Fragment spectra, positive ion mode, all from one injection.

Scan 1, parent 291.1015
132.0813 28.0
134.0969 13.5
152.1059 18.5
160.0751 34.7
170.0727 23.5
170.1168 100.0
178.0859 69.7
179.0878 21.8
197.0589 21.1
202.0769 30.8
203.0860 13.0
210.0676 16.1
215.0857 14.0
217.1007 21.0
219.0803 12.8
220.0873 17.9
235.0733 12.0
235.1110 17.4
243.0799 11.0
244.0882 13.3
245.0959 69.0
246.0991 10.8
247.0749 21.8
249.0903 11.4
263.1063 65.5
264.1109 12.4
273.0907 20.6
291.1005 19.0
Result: Tentative composition C19H15O3+. tR 3.5 min.
Annotated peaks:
  170.0727 C12H10O+•
  197.0589 C13H9O2+ (C6H6O lost)
  202.0769 C16H10+•
  203.0860 C16H11+ (C3H4O3 lost)
  210.0676 C14H10O2+•
  215.0857 C17H11+ (C2H4O3 lost)
  217.1007 C17H13+ (C2H2O3 lost)
  219.0803 C16H11O+ (C3H4O2 lost)
  220.0873 C16H12O+•
  235.1110 C17H15O+ (C2O2 lost)
  243.0799 C18H11O+ (CH4O2 lost)
  244.0882 C18H12O+•
  245.0959 C18H13O+ (CH2O2 lost)
  247.0749 C17H11O2+ (C2H4O lost)
  249.0903 C17H13O2+ (C2H2O lost)
  263.1063 C18H15O2+ (CO lost)
  273.0907 C19H13O2+ (H2O lost)
  291.1005 C19H15O3+ (precursor)

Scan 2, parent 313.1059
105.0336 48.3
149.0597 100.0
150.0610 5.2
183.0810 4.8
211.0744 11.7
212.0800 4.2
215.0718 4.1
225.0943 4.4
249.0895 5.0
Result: Candidate ion formulas, none certain: C12H18N4O4P+ (60% of fragment height). tR 2.9 min.

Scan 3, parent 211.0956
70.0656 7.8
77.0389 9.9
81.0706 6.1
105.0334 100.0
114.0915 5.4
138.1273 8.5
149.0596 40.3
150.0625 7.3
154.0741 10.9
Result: [M+H]+ of C11H14O4; a weak lead is 2-(2-Hydroxyethoxy)ethyl benzoate, O=C(OCCOCCO)c1ccccc1 or something close to it. tR 3.8 min.
Chance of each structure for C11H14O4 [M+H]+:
  2-(2-Hydroxyethoxy)ethyl benzoate, O=C(OCCOCCO)c1ccccc1 0.42
  other 0.58
Annotated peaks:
  77.0389 C6H5+
  81.0706 C6H9+
  105.0334 C7H5O+
  149.0596 C9H9O2+ (C2H6O2 lost)

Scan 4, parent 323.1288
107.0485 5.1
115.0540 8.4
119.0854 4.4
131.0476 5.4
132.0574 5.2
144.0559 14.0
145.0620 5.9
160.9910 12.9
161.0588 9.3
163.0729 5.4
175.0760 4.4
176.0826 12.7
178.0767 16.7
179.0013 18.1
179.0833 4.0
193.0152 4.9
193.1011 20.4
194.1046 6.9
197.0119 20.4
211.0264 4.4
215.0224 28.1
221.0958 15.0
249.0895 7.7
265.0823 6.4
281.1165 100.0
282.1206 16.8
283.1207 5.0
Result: Probably not a sample metabolite as such: calcium adduct ion, CaC17H24O2Na+. tR 4.5 min.

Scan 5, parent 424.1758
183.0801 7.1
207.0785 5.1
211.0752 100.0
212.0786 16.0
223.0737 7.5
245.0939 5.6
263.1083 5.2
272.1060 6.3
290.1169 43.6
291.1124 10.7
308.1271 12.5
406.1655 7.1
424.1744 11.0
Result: Tentative composition C24H26NO6+. tR 3.5 min.
Annotated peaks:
  183.0801 C13H11O+
  211.0752 C14H11O2+
  272.1060 C19H14NO+
  290.1169 C19H16NO2+
  308.1271 C19H18NO3+
  406.1655 C24H24NO5+ (H2O lost)
  424.1744 C24H26NO6+ (precursor)

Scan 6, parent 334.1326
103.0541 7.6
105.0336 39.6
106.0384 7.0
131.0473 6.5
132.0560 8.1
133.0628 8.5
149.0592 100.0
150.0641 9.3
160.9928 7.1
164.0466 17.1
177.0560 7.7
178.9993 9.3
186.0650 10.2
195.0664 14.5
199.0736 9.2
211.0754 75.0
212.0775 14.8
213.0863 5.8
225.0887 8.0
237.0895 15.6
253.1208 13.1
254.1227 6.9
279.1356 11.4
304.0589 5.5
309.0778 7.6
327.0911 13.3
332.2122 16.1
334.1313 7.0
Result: Fragments with one fitting formula: 132.0560 C7H6N3+, 103.0541 C8H7+. tR 3.8 min.

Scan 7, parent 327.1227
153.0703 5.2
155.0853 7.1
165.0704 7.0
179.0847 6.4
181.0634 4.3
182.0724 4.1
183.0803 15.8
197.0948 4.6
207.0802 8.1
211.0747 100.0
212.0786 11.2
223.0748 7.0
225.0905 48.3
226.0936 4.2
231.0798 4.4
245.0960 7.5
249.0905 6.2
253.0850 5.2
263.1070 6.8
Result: Ion C19H19O5+, likely [M+H]+ of C19H18O5; structure open. tR 3.1 min.
Chance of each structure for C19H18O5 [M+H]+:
  O=C1CCc2ccc(O)c(c2)-c2cc(ccc2O)CCC(=O)C1O 0.11
  other 0.89
Annotated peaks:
  153.0703 C12H9+
  155.0853 C12H11+
  165.0704 C13H9+
  179.0847 C14H11+
  183.0803 C13H11O+
  207.0802 C15H11O+
  211.0747 C14H11O2+
  223.0748 C15H11O2+
  225.0905 C15H13O2+
  231.0798 C17H11O+ (C2H8O4 lost)
  245.0960 C18H13O+ (CH6O4 lost)
  249.0905 C17H13O2+ (C2H6O3 lost)
  253.0850 C16H13O3+ (C3H6O2 lost)
  263.1070 C18H15O2+ (CH2O2 + H2O lost)

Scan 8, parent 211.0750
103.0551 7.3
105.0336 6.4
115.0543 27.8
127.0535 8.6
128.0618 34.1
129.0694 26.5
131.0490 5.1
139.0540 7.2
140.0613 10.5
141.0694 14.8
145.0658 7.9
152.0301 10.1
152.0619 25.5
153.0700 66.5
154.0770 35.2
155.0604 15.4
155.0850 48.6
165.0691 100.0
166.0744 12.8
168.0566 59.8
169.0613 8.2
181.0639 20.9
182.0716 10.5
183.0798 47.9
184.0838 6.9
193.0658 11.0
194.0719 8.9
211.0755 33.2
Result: Tentative composition C14H11O2+. Possibly formed in the source. tR 3.1 min.
Annotated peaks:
  103.0551 C8H7+
  105.0336 C7H5O+
  115.0543 C9H7+ (C5H4O2 lost)
  127.0535 C10H7+ (C4H4O2 lost)
  128.0618 C10H8+•
  129.0694 C10H9+ (C4H2O2 lost)
  131.0490 C9H7O+ (C5H4O lost)
  139.0540 C11H7+ (C3H4O2 lost)
  140.0613 C11H8+•
  141.0694 C11H9+ (C3H2O2 lost)
  152.0619 C12H8+•
  153.0700 C12H9+ (C2H2O2 lost)
  154.0770 C12H10+•
  155.0850 C12H11+ (C2O2 lost)
  165.0691 C13H9+ (CH2O2 lost)
  168.0566 C12H8O+•
  181.0639 C13H9O+ (CH2O lost)
  183.0798 C13H11O+ (CO lost)
  211.0755 C14H11O2+ (precursor)

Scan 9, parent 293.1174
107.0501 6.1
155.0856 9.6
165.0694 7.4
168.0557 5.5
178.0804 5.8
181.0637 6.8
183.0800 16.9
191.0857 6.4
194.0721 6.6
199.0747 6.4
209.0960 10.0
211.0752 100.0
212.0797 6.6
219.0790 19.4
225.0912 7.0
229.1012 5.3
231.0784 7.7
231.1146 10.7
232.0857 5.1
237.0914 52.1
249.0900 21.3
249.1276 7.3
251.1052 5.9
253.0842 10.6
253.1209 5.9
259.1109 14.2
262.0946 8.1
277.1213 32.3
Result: Ion C19H17O3+, likely [M+H]+ of C19H16O3; structure open. tR 4.1 min.
Annotated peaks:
  107.0501 C7H7O+
  155.0856 C12H11+
  165.0694 C13H9+
  183.0800 C13H11O+
  191.0857 C15H11+
  199.0747 C13H11O2+ (C6H6O lost)
  209.0960 C15H13O+ (C4H4O2 lost)
  211.0752 C14H11O2+ (C5H6O lost)
  225.0912 C15H13O2+ (C4H4O lost)
  229.1012 C18H13+ (CH2O2 + H2O lost)
  237.0914 C16H13O2+ (C3H4O lost)
  249.1276 C18H17O+ (CO2 lost)

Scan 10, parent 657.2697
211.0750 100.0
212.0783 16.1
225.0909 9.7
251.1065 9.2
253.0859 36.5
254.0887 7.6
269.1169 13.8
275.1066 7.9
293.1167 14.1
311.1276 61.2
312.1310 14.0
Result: Tentative composition C38H41O10+. tR 3.6 min.
Annotated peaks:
  211.0750 C14H11O2+
  225.0909 C15H13O2+
  251.1065 C17H15O2+
  253.0859 C16H13O3+
  269.1169 C17H17O3+
  275.1066 C19H15O2+
  293.1167 C19H17O3+
  311.1276 C19H19O4+

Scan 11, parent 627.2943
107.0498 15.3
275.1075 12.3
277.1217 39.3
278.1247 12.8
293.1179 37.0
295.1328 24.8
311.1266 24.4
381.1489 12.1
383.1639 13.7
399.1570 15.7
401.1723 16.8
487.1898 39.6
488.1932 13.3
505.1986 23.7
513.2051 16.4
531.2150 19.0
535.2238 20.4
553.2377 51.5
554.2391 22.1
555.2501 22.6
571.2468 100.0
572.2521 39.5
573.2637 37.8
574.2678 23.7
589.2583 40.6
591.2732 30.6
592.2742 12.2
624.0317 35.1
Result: Mass differences fit 2 H2O to 591.2732, 3 H2O to 573.2637. tR 4.8 min.

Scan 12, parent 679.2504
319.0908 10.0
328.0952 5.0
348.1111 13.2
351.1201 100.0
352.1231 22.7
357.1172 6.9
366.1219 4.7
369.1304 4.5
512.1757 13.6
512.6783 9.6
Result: Ion C38H40NaO10+, likely [2M+Na]+ of C19H20O5; structure open. This ion alone may not settle the call. tR 3.6 min.
Annotated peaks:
  348.1111 C23H17NaO2+•
  351.1201 C19H20NaO5+
  357.1172 C16H21O9+
  369.1304 C19H22NaO6+

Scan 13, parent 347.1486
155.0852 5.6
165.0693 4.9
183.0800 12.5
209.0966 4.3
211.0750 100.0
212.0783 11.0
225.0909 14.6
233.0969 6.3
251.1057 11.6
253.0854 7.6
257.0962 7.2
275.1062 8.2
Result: [M+H]+ of C19H22O6; a weak lead is Oc1ccc2cc1-c1cc(ccc1O)CC(O)C(O)CC(O)C(O)C2 or something close to it. tR 2.8 min.
Chance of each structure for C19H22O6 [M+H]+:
  Oc1ccc2cc1-c1cc(ccc1O)CC(O)C(O)CC(O)C(O)C2 0.35
  Oc1ccc2cc1-c1cc(ccc1O)CC(O)C(O)C(O)CC(O)C2 0.11
  other 0.54
Annotated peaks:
  155.0852 C12H11+
  165.0693 C13H9+
  183.0800 C13H11O+
  209.0966 C15H13O+
  211.0750 C14H11O2+
  225.0909 C15H13O2+
  233.0969 C17H13O+
  251.1057 C17H15O2+ (C2H8O4 lost)
  253.0854 C16H13O3+ (C3H10O3 lost)
  257.0962 C19H13O+ (H10O5 lost)
  275.1062 C19H15O2+ (H8O4 lost)

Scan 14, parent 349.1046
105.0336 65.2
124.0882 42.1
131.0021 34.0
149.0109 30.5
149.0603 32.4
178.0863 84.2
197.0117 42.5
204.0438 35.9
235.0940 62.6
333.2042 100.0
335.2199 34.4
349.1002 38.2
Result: Composition C19H18NaO5+; not identified further. This ion alone may not settle the call. tR 3.8 min.

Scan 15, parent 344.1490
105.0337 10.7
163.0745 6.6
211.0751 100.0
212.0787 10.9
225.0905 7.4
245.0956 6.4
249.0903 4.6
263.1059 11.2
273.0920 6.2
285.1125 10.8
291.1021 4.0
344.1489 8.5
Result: Tentative composition C19H22NO5+. tR 1.7 min.
Annotated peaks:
  105.0337 C7H5O+
  163.0745 C10H11O2+
  211.0751 C14H11O2+
  225.0905 C15H13O2+
  245.0956 C18H13O+ (CH9NO4 lost)
  249.0903 C17H13O2+ (C2H9NO3 lost)
  263.1059 C18H15O2+ (CH7NO3 lost)
  273.0920 C19H13O2+ (H9NO3 lost)
  285.1125 C17H17O4+ (C2H5NO lost)
  291.1021 C19H15O3+ (2 H2O + NH3 lost)
  344.1489 C19H22NO5+ (precursor)

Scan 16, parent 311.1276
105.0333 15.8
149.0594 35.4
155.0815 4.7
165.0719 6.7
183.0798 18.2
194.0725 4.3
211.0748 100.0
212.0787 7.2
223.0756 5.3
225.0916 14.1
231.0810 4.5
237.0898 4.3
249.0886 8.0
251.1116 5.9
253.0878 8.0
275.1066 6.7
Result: Ion C19H19O4+, likely [M+H]+ of C19H18O4; structure open. tR 2.8 min.
Annotated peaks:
  105.0333 C7H5O+
  149.0594 C9H9O2+
  183.0798 C13H11O+
  211.0748 C14H11O2+
  223.0756 C15H11O2+ (C4H8O2 lost)
  225.0916 C15H13O2+ (C4H6O2 lost)
  231.0810 C17H11O+ (C2H8O3 lost)
  275.1066 C19H15O2+ (2 H2O lost)

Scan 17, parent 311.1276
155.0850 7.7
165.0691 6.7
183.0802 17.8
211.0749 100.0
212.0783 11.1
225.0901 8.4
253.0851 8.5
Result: Ion C19H19O4+, likely [M+H]+ of C19H18O4; structure open. tR 3.6 min.
Chance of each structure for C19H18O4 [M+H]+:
  O=C1CCc2ccc(O)c(c2)-c2cc(ccc2O)CCC(=O)C1 (in silico) 0.07
  O=C1C=CC(O)Cc2ccc(O)c(c2)-c2cc(ccc2O)CC1 0.06
  other 0.87
Annotated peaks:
  155.0850 C12H11+
  165.0691 C13H9+
  183.0802 C13H11O+
  211.0749 C14H11O2+
  225.0901 C15H13O2+ (C4H6O2 lost)
  253.0851 C16H13O3+ (C3H6O lost)

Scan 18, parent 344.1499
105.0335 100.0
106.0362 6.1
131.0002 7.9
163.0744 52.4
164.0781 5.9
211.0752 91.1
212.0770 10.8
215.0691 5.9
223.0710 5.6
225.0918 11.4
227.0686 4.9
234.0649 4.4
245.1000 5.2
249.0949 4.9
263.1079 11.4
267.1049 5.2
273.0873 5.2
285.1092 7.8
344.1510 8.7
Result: Probably not a sample metabolite as such: calcium adduct ion, CaC13H26N3O5+. tR 2.4 min.

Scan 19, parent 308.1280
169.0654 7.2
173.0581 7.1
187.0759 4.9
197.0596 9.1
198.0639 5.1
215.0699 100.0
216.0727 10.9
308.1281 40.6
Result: Candidate ion formulas, none certain: C19H18NO3+ (48% of fragment height). If C19H18NO3+: assigned ions: 215.0699 C13H11O3+, 197.0596 C13H9O2+, 187.0759 C12H11O2+, 169.0654 C12H9O+. tR 2.3 min.

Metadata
Sample origin: Homo sapiens
MS platform: maXis
Sample metadata: clinical group: preterm infant; material: infant stool; method: C18 RP-UHPLC, positive mode, Bruker maXis
Study: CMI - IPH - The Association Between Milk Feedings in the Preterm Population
